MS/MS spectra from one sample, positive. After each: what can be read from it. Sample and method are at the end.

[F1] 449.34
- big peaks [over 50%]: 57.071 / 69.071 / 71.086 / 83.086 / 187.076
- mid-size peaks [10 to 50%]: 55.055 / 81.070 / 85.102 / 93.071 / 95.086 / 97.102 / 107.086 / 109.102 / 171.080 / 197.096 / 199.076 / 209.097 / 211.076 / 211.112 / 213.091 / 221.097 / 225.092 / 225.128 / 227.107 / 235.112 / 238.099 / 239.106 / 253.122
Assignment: By mass alone: 109.102 C8H13+, 107.086 C8H11+, 97.102 C7H13+, 95.086 C7H11+, 93.071 C7H9+, 85.102 C6H13+, 83.086 C6H11+, 81.070 C6H9+, 71.086 C5H11+, 69.071 C5H9+. No formula scored well. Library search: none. Eluted at 531 s.

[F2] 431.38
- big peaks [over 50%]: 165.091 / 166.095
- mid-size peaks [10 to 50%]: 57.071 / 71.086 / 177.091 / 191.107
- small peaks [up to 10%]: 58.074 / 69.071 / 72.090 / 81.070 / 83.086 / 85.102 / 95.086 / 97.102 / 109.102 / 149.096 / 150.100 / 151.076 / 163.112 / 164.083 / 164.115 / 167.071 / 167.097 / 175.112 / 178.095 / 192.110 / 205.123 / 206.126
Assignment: By mass alone: 163.112 C11H15O+, 149.096 C10H13O+, 95.086 C7H11+, 85.102 C6H13+, 71.086 C5H11+, 69.071 C5H9+. No formula scored well. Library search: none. Eluted at 540 s.

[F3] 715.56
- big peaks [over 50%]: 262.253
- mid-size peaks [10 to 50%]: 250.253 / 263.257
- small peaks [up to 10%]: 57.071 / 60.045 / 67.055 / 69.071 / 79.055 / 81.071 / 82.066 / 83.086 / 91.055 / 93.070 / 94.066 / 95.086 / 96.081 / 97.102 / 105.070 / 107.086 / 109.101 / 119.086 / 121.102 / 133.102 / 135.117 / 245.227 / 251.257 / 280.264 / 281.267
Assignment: By mass alone: 95.086 C7H11+, 94.066 C6H8N+, 81.071 C6H9+, 67.055 C5H7+. No formula scored well. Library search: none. Eluted at 539 s.

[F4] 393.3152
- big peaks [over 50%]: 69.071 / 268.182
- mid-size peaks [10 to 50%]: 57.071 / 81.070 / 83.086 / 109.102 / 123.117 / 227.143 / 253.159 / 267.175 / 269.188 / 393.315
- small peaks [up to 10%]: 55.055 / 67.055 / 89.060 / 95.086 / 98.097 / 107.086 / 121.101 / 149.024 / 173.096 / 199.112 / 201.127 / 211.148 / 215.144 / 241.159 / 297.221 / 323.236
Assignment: By mass alone: 123.117 C9H15+, 109.102 C8H13+, 107.086 C8H11+, 98.097 C6H12N+, 95.086 C7H11+, 89.060 C4H9O2+, 83.086 C6H11+, 81.070 C6H9+, 69.071 C5H9+, 57.071 C4H9+. No formula scored well. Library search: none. Eluted at 543 s.

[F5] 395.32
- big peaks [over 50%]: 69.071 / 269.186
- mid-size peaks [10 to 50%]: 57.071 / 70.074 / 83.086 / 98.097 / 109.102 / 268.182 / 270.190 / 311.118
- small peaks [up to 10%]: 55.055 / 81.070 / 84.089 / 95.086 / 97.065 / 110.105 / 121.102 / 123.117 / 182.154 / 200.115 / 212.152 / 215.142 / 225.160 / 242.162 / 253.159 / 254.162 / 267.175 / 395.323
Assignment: By mass alone: 109.102 C8H13+, 98.097 C6H12N+, 95.086 C7H11+, 83.086 C6H11+, 81.070 C6H9+, 69.071 C5H9+. No formula scored well. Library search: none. Eluted at 537 s.

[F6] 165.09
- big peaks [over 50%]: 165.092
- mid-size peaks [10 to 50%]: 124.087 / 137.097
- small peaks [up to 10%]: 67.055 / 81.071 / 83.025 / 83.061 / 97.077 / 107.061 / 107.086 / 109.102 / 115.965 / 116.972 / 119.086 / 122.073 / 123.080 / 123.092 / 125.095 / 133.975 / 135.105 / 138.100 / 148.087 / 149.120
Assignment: By mass alone: 148.087 C8H10N3+, 137.097 C9H13O+, 124.087 C6H10N3+, 119.086 C9H11+, 109.102 C8H13+, 107.061 C6H7N2+, 81.071 C6H9+. No formula scored well. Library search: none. Eluted at 539 s.

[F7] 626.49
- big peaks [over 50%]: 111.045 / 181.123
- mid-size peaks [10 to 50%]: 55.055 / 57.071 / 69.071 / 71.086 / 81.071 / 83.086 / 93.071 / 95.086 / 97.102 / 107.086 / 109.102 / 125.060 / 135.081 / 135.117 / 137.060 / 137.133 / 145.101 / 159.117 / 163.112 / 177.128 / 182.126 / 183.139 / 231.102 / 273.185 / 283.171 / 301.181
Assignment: By mass alone: 163.112 C11H15O+, 159.117 C12H15+, 145.101 C11H13+, 137.133 C10H17+, 135.117 C10H15+, 135.081 C9H11O+, 125.060 C7H9O2+, 111.045 C6H7O2+, 109.102 C8H13+, 107.086 C8H11+, 97.102 C7H13+, 95.086 C7H11+, 93.071 C7H9+, 83.086 C6H11+, 81.071 C6H9+, 71.086 C5H11+. No formula scored well. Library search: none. Eluted at 542 s.

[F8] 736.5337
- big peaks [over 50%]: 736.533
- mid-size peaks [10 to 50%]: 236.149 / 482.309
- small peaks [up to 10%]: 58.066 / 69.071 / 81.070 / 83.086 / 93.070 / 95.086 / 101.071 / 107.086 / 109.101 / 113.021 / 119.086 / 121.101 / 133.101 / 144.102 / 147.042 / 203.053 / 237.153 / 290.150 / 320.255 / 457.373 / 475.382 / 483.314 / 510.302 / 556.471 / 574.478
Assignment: By mass alone: 144.102 C7H14NO2+, 119.086 C9H11+, 109.101 C8H13+, 107.086 C8H11+, 101.071 C4H9N2O+, 95.086 C7H11+, 93.070 C7H9+, 83.086 C6H11+, 81.070 C6H9+, 69.071 C5H9+, 58.066 C3H8N+. No formula scored well. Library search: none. Eluted at 532 s.

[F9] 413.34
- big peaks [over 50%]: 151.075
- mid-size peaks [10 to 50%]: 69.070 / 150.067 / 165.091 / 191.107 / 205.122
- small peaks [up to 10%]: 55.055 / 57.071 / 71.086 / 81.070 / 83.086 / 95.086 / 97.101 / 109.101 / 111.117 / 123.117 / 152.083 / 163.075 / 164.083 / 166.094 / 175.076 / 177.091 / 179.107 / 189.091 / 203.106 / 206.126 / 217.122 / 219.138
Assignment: By mass alone: 95.086 C7H11+, 83.086 C6H11+, 81.070 C6H9+, 69.070 C5H9+. No formula scored well. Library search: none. Eluted at 536 s.

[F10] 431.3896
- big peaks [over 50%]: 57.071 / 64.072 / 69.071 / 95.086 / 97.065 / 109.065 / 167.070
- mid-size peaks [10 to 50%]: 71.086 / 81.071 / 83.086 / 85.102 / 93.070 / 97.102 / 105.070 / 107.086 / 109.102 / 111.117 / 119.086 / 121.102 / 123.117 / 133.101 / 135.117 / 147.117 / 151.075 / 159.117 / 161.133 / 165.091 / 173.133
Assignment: By mass alone: 173.133 C13H17+, 161.133 C12H17+, 159.117 C12H15+, 147.117 C11H15+, 135.117 C10H15+, 133.101 C10H13+, 123.117 C9H15+, 119.086 C9H11+, 111.117 C8H15+, 109.102 C8H13+, 109.065 C7H9O+, 107.086 C8H11+, 105.070 C8H9+, 97.102 C7H13+, 97.065 C6H9O+, 95.086 C7H11+, 93.070 C7H9+, 85.102 C6H13+, 83.086 C6H11+, 81.071 C6H9+, 71.086 C5H11+, 69.071 C5H9+. No formula scored well. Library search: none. Eluted at 531 s.

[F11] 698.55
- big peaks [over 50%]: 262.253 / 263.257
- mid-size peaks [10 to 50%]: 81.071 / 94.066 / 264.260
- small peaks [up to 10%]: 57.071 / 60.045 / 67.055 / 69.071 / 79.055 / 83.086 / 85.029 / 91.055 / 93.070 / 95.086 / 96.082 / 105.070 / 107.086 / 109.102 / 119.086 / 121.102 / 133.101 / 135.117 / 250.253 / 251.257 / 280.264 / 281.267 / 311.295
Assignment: Best ion formula, uncertain: C40H74NO8+. What was isolated is the M+2 isotope of that ion. Eluted at 534 s.

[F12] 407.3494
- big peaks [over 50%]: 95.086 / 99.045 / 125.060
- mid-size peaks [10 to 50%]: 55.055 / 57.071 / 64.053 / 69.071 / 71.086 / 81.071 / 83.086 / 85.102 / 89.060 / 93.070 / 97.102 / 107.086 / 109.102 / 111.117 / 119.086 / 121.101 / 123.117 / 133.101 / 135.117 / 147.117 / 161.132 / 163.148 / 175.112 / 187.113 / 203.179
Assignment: By mass alone: 163.148 C12H19+, 161.132 C12H17+, 147.117 C11H15+, 135.117 C10H15+, 133.101 C10H13+, 125.060 C7H9O2+, 123.117 C9H15+, 119.086 C9H11+, 111.117 C8H15+, 109.102 C8H13+, 107.086 C8H11+, 99.045 C5H7O2+, 97.102 C7H13+, 95.086 C7H11+, 93.070 C7H9+, 89.060 C4H9O2+, 85.102 C6H13+, 83.086 C6H11+, 81.071 C6H9+, 71.086 C5H11+, 69.071 C5H9+, 55.055 C4H7+. Possible markers: 89.060 (polyethylene glycol unit). No formula scored well. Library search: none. Eluted at 531 s.

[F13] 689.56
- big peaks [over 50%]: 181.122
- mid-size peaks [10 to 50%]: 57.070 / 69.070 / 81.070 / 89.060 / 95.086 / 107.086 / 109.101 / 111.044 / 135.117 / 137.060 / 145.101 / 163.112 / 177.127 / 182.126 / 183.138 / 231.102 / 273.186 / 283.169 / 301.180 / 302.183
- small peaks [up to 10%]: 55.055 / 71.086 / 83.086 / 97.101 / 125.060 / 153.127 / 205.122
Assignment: By mass alone: 153.127 C10H17O+, 145.101 C11H13+, 135.117 C10H15+, 125.060 C7H9O2+, 111.044 C6H7O2+, 109.101 C8H13+, 107.086 C8H11+, 95.086 C7H11+, 89.060 C4H9O2+, 83.086 C6H11+, 81.070 C6H9+, 71.086 C5H11+, 69.070 C5H9+, 57.070 C4H9+, 55.055 C4H7+. Possible markers: 89.060 (polyethylene glycol unit). No formula scored well. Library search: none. Eluted at 543 s.

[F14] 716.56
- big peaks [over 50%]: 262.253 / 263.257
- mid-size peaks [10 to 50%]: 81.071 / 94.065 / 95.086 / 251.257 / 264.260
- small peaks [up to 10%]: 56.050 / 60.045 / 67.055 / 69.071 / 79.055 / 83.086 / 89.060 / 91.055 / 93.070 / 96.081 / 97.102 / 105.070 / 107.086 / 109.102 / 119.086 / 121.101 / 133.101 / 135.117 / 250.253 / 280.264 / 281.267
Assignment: By mass alone: 135.117 C10H15+, 133.101 C10H13+, 119.086 C9H11+, 109.102 C8H13+, 107.086 C8H11+, 95.086 C7H11+, 94.065 C6H8N+, 93.070 C7H9+, 83.086 C6H11+, 81.071 C6H9+, 79.055 C6H7+, 69.071 C5H9+, 67.055 C5H7+, 60.045 C2H6NO+. No formula scored well. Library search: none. Eluted at 533 s.

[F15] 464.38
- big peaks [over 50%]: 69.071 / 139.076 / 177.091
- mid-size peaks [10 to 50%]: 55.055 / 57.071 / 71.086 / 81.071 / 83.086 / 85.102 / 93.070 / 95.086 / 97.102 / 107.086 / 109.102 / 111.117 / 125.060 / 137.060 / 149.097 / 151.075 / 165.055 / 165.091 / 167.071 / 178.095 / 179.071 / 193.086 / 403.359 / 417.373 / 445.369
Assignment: Ion formula C29H51O4+; adduct and structure open. What was isolated is the M+1 isotope of that ion. Eluted at 530 s.

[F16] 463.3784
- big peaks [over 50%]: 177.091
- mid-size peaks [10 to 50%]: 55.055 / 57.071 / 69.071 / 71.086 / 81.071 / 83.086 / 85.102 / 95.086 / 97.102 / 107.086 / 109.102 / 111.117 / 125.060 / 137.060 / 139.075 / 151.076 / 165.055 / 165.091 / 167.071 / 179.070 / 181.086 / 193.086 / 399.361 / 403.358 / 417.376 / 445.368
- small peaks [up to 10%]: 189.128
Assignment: By mass alone: 167.071 C9H11O3+, 125.060 C7H9O2+, 111.117 C8H15+, 109.102 C8H13+, 107.086 C8H11+, 97.102 C7H13+, 95.086 C7H11+, 85.102 C6H13+, 83.086 C6H11+, 81.071 C6H9+, 71.086 C5H11+, 69.071 C5H9+. No formula scored well. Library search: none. Eluted at 533 s.

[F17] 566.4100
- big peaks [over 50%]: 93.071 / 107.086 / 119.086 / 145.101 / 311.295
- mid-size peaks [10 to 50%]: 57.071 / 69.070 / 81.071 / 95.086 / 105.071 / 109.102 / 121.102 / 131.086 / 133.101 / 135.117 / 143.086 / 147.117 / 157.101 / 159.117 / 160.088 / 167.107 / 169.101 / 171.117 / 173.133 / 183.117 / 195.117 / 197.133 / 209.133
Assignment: Best ion formula, uncertain: C40H53O2+. What was isolated is the M+1 isotope of that ion. Eluted at 541 s.

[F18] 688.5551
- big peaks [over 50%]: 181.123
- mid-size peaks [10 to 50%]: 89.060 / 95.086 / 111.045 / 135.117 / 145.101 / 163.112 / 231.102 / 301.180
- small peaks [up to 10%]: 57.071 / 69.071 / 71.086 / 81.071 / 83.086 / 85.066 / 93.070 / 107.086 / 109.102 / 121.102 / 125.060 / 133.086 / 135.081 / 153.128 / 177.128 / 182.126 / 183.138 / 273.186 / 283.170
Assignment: By mass alone: 163.112 C11H15O+, 153.128 C10H17O+, 145.101 C11H13+, 135.117 C10H15+, 135.081 C9H11O+, 133.086 C6H13O3+, 125.060 C7H9O2+, 111.045 C6H7O2+, 109.102 C8H13+, 107.086 C8H11+, 95.086 C7H11+, 89.060 C4H9O2+, 83.086 C6H11+, 81.071 C6H9+, 71.086 C5H11+, 69.071 C5H9+, 57.071 C4H9+. Possible markers: 89.060 (polyethylene glycol unit). No formula scored well. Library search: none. Eluted at 541 s.

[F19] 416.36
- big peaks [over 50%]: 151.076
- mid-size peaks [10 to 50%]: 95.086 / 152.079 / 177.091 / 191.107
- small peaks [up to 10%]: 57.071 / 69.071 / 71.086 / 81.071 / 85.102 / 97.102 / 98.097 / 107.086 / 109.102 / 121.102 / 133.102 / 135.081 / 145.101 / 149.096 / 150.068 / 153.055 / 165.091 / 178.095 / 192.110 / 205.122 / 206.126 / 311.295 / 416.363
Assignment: By mass alone: 153.055 C8H9O3+, 107.086 C8H11+, 95.086 C7H11+, 81.071 C6H9+, 71.086 C5H11+, 69.071 C5H9+. No formula scored well. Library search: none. Eluted at 531 s.

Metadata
Sample origin: Euphorbiaceae
Instrument: Q-Exactive Plus
Preparation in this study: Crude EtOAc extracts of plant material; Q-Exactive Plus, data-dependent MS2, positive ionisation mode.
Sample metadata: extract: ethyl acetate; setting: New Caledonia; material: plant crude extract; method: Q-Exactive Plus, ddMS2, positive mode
Title: New Caledonian Euphorbiaceae part1
Tags: euphorbiaceae, new-caledonia
